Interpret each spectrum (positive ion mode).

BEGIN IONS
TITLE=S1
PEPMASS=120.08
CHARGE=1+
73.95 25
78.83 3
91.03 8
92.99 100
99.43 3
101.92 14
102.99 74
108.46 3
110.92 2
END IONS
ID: Tentative composition C8H10N+. This spectrum alone may not be enough to confirm it. Retention 15.1 min. Energy setting: 35.

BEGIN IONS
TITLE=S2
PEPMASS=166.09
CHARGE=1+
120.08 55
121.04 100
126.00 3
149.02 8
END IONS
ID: Tentative composition C9H12NO2+. This spectrum alone may not be enough to confirm it. Retention 15.1 min. Energy setting: 35.

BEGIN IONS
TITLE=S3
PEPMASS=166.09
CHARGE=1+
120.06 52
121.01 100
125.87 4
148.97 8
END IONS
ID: Tentative composition C9H12NO2+. This spectrum alone may not be enough to confirm it. Retention 15.2 min. Energy setting: 35.

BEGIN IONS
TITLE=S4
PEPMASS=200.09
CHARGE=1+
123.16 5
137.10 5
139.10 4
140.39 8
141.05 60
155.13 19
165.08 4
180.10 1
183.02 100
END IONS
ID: Tentative composition C9H14NO4+. This spectrum alone may not be enough to confirm it. Retention 15.2 min. Energy setting: 35.

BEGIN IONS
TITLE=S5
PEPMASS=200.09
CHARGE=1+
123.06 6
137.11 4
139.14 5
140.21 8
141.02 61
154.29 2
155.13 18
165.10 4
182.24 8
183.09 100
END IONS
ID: Tentative composition C9H14NO4+. This spectrum alone may not be enough to confirm it. Retention 15.2 min. Energy setting: 35.

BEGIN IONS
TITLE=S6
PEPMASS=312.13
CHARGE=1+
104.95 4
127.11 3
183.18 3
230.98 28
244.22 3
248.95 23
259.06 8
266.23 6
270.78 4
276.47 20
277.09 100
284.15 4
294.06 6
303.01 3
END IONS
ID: Tentative composition C12H18N5O5+. This spectrum alone may not be enough to confirm it. Retention 15.2 min. Energy setting: 35.

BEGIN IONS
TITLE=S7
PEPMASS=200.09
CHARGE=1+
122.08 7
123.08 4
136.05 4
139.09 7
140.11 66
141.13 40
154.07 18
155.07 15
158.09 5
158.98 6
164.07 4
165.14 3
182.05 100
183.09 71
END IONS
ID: Tentative composition C9H14NO4+. This spectrum alone may not be enough to confirm it. Retention 15.2 min. Energy setting: 35.

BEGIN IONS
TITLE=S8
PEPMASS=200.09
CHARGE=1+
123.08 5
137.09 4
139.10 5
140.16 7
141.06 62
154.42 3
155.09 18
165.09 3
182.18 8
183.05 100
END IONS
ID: Tentative composition C9H14NO4+. This spectrum alone may not be enough to confirm it. Retention 15.2 min. Energy setting: 35.

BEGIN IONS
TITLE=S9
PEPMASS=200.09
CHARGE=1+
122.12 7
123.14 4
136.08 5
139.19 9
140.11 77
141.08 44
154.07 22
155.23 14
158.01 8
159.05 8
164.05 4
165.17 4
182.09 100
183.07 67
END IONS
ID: Tentative composition C9H14NO4+. This spectrum alone may not be enough to confirm it. Retention 15.3 min. Energy setting: 35.

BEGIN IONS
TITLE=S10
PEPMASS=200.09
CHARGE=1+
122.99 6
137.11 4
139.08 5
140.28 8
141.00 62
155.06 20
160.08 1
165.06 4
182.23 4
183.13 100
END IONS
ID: Tentative composition C9H14NO4+. This spectrum alone may not be enough to confirm it. Retention 15.3 min. Energy setting: 35.

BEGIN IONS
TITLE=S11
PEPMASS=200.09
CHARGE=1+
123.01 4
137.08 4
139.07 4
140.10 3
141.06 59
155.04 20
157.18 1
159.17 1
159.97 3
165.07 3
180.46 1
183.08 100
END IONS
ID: Tentative composition C9H14NO4+. This spectrum alone may not be enough to confirm it. Retention 15.3 min. Energy setting: 35.

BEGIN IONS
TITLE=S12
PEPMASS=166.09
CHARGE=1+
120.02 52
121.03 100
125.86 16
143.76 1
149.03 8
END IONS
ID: Tentative composition C9H12NO2+. This spectrum alone may not be enough to confirm it. Retention 15.3 min. Energy setting: 35.

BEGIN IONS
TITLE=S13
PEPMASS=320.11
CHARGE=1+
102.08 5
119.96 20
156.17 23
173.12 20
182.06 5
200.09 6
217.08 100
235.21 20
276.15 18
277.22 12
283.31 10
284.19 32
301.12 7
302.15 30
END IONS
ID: Tentative composition C14H19NNaO6+. This spectrum alone may not be enough to confirm it. Retention 15.4 min. Energy setting: 35.

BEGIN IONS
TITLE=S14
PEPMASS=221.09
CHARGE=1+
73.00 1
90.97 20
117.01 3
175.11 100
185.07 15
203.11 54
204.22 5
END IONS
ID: Tentative composition C11H13N2O3+. This spectrum alone may not be enough to confirm it. Retention 15.4 min. Energy setting: 35.

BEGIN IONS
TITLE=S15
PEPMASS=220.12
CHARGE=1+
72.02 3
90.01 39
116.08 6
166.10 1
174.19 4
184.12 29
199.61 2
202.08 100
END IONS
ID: Tentative composition C9H18NO5+. This spectrum alone may not be enough to confirm it. Retention 15.5 min. Energy setting: 35.

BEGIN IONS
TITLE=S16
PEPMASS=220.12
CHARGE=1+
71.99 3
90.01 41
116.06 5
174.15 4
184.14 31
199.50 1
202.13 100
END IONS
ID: Tentative composition C9H18NO5+. This spectrum alone may not be enough to confirm it. Retention 15.5 min. Energy setting: 35.

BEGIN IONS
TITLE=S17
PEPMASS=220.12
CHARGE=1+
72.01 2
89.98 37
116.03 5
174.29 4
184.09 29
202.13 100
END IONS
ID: Tentative composition C9H18NO5+. This spectrum alone may not be enough to confirm it. Retention 15.5 min. Energy setting: 35.

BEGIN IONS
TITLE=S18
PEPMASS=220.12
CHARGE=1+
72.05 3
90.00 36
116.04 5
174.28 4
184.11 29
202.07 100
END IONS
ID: Tentative composition C9H18NO5+. This spectrum alone may not be enough to confirm it. Retention 15.6 min. Energy setting: 35.

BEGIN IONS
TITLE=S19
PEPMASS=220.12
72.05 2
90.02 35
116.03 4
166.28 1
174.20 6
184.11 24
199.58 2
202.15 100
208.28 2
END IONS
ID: Tentative composition C9H18NO5+. This spectrum alone may not be enough to confirm it. Retention 15.6 min. Energy setting: 35.

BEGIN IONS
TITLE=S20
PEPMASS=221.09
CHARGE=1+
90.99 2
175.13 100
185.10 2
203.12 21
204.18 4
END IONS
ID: Tentative composition C11H13N2O3+. This spectrum alone may not be enough to confirm it. Retention 15.7 min. Energy setting: 35.

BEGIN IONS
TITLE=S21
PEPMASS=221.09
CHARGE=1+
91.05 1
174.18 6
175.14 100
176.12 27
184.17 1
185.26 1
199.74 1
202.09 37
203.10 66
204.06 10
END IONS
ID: Tentative composition C11H13N2O3+. This spectrum alone may not be enough to confirm it. Retention 15.7 min. Energy setting: 35.

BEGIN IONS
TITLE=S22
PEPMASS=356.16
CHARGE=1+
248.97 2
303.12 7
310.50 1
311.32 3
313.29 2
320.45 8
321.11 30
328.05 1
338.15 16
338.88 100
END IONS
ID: Tentative composition C13H26NO10+. This spectrum alone may not be enough to confirm it. Retention 16.0 min. Energy setting: 35.

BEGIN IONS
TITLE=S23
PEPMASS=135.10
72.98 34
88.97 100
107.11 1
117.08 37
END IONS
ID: Tentative composition C6H15O3+. This spectrum alone may not be enough to confirm it. Retention 16.0 min. Energy setting: 35.

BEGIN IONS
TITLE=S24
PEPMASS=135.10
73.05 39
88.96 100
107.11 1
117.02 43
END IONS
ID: Tentative composition C6H15O3+. This spectrum alone may not be enough to confirm it. Retention 16.0 min. Energy setting: 35.

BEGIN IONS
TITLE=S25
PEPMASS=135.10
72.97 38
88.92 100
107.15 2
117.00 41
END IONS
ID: Tentative composition C6H15O3+. This spectrum alone may not be enough to confirm it. Retention 16.1 min. Energy setting: 35.

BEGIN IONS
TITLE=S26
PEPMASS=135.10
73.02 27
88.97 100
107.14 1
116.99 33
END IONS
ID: Tentative composition C6H15O3+. This spectrum alone may not be enough to confirm it. Retention 16.1 min. Energy setting: 35.

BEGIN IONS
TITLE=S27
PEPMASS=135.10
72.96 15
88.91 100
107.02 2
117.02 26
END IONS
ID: Tentative composition C6H15O3+. This spectrum alone may not be enough to confirm it. Retention 16.1 min. Energy setting: 35.

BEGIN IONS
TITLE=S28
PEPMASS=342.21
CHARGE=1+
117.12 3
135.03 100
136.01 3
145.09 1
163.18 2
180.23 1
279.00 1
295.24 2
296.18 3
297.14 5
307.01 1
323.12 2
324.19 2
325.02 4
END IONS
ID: Tentative composition C14H32NO8+. This spectrum alone may not be enough to confirm it. Retention 16.1 min. Energy setting: 35.

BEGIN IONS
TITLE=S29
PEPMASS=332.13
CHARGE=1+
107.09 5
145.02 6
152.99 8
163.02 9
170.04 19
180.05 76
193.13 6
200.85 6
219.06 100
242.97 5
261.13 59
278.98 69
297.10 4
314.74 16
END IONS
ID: Tentative composition C14H22NO8+. This spectrum alone may not be enough to confirm it. Retention 16.2 min. Energy setting: 35.

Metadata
Listed for the study as a whole: Medicago truncatula, blank sample
Mass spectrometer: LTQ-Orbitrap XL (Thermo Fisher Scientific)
Sample: treatment: 15N-labeled; tissue: shoot; organism: Medicago truncatula; cultivar: Jemalong A17
Title: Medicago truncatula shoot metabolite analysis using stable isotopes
